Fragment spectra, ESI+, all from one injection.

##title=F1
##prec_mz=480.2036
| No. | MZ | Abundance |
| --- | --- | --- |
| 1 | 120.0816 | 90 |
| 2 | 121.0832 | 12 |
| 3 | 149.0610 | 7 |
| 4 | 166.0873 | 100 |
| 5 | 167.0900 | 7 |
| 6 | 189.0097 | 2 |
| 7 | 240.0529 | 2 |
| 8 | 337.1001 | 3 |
By mass alone: 166.0873 C9H12NO2+, 120.0816 C8H10N+. No confident formula. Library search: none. Elutes at 60 s.

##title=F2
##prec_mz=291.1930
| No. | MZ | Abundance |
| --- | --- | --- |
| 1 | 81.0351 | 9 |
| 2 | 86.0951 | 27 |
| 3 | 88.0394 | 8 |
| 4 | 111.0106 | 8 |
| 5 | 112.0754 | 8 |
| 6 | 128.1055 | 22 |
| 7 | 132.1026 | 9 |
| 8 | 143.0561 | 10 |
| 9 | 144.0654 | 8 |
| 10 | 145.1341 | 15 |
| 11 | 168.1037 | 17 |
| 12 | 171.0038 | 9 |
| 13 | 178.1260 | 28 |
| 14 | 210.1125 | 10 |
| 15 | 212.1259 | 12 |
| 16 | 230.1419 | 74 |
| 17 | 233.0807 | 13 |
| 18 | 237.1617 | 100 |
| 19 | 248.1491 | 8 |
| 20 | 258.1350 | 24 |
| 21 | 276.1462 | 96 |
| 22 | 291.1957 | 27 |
Ion formula C13H27N2O5+; adduct and structure open. A better scan would help confirm this. Some main peaks are unassigned, so the spectrum may be mixed. Elutes at 60 s.

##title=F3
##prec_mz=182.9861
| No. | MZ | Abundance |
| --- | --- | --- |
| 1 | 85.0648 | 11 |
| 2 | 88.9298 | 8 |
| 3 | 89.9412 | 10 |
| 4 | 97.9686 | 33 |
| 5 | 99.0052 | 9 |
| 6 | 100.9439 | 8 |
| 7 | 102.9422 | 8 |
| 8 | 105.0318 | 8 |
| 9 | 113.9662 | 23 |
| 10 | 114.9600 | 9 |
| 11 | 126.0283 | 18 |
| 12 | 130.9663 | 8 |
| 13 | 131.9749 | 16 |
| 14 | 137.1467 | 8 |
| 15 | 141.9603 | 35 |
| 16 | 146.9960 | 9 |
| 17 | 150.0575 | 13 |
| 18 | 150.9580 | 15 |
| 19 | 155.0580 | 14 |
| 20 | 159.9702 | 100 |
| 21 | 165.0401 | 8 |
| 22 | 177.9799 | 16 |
Reads as inorganic or metal-containing ion. A better scan would help confirm this. (p = 0.78). Elutes at 60 s.

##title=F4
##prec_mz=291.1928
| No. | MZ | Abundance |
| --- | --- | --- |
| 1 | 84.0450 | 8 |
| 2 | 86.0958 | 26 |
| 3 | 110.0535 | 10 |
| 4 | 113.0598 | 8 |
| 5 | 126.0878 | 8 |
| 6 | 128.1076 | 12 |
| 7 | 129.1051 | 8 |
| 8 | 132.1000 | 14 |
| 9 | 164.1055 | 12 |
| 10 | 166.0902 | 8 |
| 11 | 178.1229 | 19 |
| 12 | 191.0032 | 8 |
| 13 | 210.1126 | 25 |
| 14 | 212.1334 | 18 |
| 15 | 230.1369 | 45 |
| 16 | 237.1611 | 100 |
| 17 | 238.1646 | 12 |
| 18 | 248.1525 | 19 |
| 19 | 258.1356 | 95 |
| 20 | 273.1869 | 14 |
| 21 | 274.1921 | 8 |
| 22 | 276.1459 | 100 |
Ion formula C13H27N2O5+; adduct and structure open. A better scan would help confirm this. Elutes at 61 s.

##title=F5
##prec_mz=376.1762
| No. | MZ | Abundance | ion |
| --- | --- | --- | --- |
| 1 | 98.9724 | 3 |  |
| 2 | 104.0610 | 4 |  |
| 3 | 107.0488 | 5 | C7H7O+ |
| 4 | 119.0861 | 3 |  |
| 5 | 120.0821 | 73 | C8H10N+ |
| 6 | 121.0891 | 6 |  |
| 7 | 128.0377 | 3 |  |
| 8 | 147.0776 | 5 |  |
| 9 | 149.0584 | 18 |  |
| 10 | 156.0630 | 3 |  |
| 11 | 166.0618 | 9 |  |
| 12 | 166.0875 | 100 | C9H12NO2+ |
| 13 | 167.0873 | 5 |  |
| 14 | 168.0989 | 3 |  |
| 15 | 188.0366 | 3 |  |
| 16 | 192.0695 | 3 |  |
| 17 | 210.0427 | 3 |  |
| 18 | 229.1273 | 3 |  |
| 19 | 260.0802 | 3 |  |
| 20 | 295.2220 | 3 |  |
| 21 | 303.1819 | 3 |  |
| 22 | 343.1534 | 4 |  |
C20H26NO6+; most likely C20H25NO6 as [M+H]+. No structure assigned. A better scan would help confirm this. (p = 0.74). Elutes at 61 s.

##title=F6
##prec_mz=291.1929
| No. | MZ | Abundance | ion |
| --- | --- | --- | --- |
| 1 | 85.0286 | 10 | C4H5O2+ |
| 2 | 86.0962 | 16 | C5H12N+ |
| 3 | 87.0323 | 14 |  |
| 4 | 88.0397 | 18 | C3H6NO2+ |
| 5 | 110.0606 | 13 | C6H8NO+ |
| 6 | 120.0796 | 9 |  |
| 7 | 125.0503 | 11 |  |
| 8 | 128.1054 | 13 |  |
| 9 | 132.1020 | 19 | C6H14NO2+ |
| 10 | 143.0577 | 17 |  |
| 11 | 144.1021 | 19 | C7H14NO2+ |
| 12 | 161.0695 | 14 |  |
| 13 | 178.1227 | 20 | C11H16NO+ |
| 14 | 210.1171 | 11 |  |
| 15 | 212.1287 | 13 | C11H18NO3+ (C2H9NO2 lost) |
| 16 | 230.1401 | 40 | C11H20NO4+ (C2H7NO lost) |
| 17 | 237.1344 | 12 |  |
| 18 | 237.1602 | 100 | C13H21N2O2+ (3 H2O lost) |
| 19 | 238.1649 | 14 |  |
| 20 | 248.1469 | 14 |  |
| 21 | 258.1321 | 19 |  |
| 22 | 276.1468 | 100 |  |
C13H27N2O5+; most likely C13H26N2O5 as [M+H]+. No structure assigned. A better scan would help confirm this. (p = 0.89). Elutes at 62 s.

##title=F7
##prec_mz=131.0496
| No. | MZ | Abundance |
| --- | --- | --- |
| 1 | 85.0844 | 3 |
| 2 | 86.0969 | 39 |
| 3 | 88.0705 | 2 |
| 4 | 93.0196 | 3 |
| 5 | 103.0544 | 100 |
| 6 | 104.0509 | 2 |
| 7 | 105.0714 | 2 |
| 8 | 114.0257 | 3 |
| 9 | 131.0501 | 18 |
Neutral losses: CO to 103.0544. By mass alone: 103.0544 C8H7+. No confident formula. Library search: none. Elutes at 62 s.

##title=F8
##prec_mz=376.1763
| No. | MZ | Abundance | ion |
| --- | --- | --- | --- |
| 1 | 84.0823 | 2 |  |
| 2 | 103.0543 | 4 |  |
| 3 | 110.9726 | 2 |  |
| 4 | 120.0809 | 98 | C8H10N+ |
| 5 | 121.0846 | 15 |  |
| 6 | 134.0135 | 2 |  |
| 7 | 149.0594 | 14 | C9H9O2+ |
| 8 | 150.0602 | 3 |  |
| 9 | 166.0370 | 2 |  |
| 10 | 166.0864 | 100 | C9H12NO2+ |
| 11 | 167.0923 | 9 |  |
| 12 | 199.0643 | 2 |  |
| 13 | 210.0520 | 4 |  |
| 14 | 211.1385 | 3 |  |
| 15 | 222.9596 | 3 |  |
| 16 | 227.0957 | 3 |  |
| 17 | 247.2425 | 3 |  |
| 18 | 277.0436 | 2 |  |
| 19 | 306.0638 | 2 |  |
| 20 | 317.0367 | 2 |  |
| 21 | 341.1408 | 4 |  |
| 22 | 356.2052 | 2 |  |
Ion formula C20H26NO6+; adduct and structure open. Class: Carboxylic acids and derivatives. A better scan would help confirm this. (p = 0.91). Elutes at 63 s.

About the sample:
Sample origin: Homo sapiens
Acquired on: maXis
Preparation in this study: Stool extracted with ethanol/methanol, injected in 50% MeOH, C18 reversed-phase UHPLC, Bruker maXis Impact, positive-mode LC-MS/MS.
Sample: clinical group: rotavirus vaccine responder; material: stool; extract: ethanol extraction; recent antibiotic use: <1 month
Study: CMI - UVA Fecal Metabolomics 10.11.2018
Repository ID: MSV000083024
